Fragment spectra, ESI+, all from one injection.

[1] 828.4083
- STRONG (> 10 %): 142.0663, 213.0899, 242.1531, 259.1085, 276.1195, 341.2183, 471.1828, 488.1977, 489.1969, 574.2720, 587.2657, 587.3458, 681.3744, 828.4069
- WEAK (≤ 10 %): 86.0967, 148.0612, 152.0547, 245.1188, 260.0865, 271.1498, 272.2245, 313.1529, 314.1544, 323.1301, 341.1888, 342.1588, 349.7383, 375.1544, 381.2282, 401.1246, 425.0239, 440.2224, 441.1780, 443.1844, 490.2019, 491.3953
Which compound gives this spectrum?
By mass alone: 86.0967 C5H12N+. No formula scored well. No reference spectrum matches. It comes off at 3.2 min.

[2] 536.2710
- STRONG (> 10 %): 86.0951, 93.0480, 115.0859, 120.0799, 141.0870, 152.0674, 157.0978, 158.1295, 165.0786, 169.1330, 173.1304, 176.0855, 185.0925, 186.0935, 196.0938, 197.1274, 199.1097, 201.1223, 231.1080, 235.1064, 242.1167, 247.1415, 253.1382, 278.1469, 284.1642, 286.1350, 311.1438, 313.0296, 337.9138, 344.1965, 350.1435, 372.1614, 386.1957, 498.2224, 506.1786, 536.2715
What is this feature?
By mass alone: 115.0859 C5H11N2O+, 86.0951 C5H12N+. No formula scored well. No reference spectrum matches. It comes off at 3.2 min.

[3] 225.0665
- STRONG (> 10 %): 129.0427, 130.0375, 152.0514, 179.0613 [C12H7N2+ (loss of CH2O2)], 180.0635
- WEAK (≤ 10 %): 94.0682, 99.9691, 107.0714, 110.9713, 125.0693, 126.0405, 128.0458, 153.0504, 153.8396, 154.0418, 154.8620, 170.0602 [C11H8NO+ (loss of C2HNO)], 171.9190, 172.0588, 178.0511, 181.0709, 183.0754, 192.9969, 197.0714 [C12H9N2O+ (loss of CO)], 198.1229, 207.0530, 208.0625
Best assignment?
[M+H]+ of C13H8N2O2; best candidate, uncertain: phenazine-1-carboxylic acid, O=C(O)c1cccc2nc3ccccc3nc12. This scan alone may not settle the call. It comes off at 3.8 min.
Candidates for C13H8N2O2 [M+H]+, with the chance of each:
phenazine-1-carboxylic acid, O=C(O)c1cccc2nc3ccccc3nc12, p=52%
other, p=48%

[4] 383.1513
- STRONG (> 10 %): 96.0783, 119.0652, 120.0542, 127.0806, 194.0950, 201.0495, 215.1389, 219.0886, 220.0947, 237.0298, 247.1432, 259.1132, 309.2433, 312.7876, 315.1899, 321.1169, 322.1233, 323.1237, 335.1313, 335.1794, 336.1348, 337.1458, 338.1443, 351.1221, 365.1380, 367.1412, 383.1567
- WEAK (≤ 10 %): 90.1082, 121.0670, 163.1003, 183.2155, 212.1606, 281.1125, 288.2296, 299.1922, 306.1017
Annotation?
Best ion formula, uncertain: C22H24ClN2O2+. It comes off at 4.6 min.

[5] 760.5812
- STRONG (> 10 %): 184.0746, 760.5857 [precursor]
- WEAK (≤ 10 %): 80.9717, 86.0929, 119.1409, 120.0823, 125.0003 [C2H6O4P+], 155.0054, 185.0777, 186.0784, 206.1061, 261.1422, 263.1570, 265.1245, 298.1609, 308.2925 [C20H38NO+], 317.3174 [C23H41+], 325.3205, 332.2228 [C20H30NO3+], 335.2204 [C20H31O4+], 366.9832, 383.3034, 387.2090, 395.2062, 395.3445, 410.0317, 448.7254, 454.1739, 467.9735, 479.1993, 566.8548, 594.7347, 596.7336, 605.5847 [C40H77O3+], 633.9294, 719.2609
What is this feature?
A weak lead: PC 34:1, C42H82NO8P, [M+H]+. This scan alone may not settle the call. It comes off at 6.4 min.

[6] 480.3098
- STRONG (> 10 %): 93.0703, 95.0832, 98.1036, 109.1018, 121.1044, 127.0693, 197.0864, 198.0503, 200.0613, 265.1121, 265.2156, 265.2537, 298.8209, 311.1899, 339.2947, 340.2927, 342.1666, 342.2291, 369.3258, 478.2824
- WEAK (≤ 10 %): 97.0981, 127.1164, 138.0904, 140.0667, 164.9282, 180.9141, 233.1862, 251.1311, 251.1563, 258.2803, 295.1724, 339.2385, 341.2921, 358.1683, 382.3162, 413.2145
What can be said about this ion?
Ion formula C23H47NO7P+; adduct and structure open. It comes off at 6.8 min.

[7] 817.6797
- STRONG (> 10 %): 149.1347, 184.0737, 185.0824, 421.2237, 633.5880 [C40H77N2O3+], 817.6840 [precursor]
- WEAK (≤ 10 %): 101.1132, 151.1394, 186.0786, 221.1367, 231.1324 [C10H19N2O4+], 235.1327 [C14H19O3+], 238.1816 [C14H24NO2+], 250.1772, 262.8961, 265.1636, 289.1715, 301.1411, 320.3062, 338.0676, 367.2384, 393.0754, 400.2493, 434.1789, 471.2910, 493.2832, 513.3105, 538.4862, 551.3304, 563.1367, 565.2709, 574.3293, 639.4274, 738.5443, 800.6535 [C46H91NO7P+ (loss of NH3)], 801.4252
Identity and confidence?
A weak lead: PC O-38:2, C46H90NO7P, [M+NH4]+. It comes off at 7.2 min.

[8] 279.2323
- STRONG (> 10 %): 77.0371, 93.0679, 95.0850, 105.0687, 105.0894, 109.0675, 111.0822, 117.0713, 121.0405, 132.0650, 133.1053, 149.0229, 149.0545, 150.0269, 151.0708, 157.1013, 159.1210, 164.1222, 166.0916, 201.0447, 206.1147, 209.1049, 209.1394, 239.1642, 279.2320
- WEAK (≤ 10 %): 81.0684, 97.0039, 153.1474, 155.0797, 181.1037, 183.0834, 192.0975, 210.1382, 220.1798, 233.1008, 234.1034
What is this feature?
Best ion formula, uncertain: C18H31O2+. Some main peaks are unassigned, so the spectrum may be mixed. It comes off at 8.2 min.

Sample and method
Sample origin: Pseudomonas aeruginosa
Acquired on: maXis
Study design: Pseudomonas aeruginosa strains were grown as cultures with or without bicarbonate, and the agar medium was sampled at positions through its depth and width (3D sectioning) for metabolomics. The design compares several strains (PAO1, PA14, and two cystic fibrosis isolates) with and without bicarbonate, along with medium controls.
Strain: PACF08
Treatment: no bicarbonate (control)
Title: Bicarbonate and Pseudomonas 3D
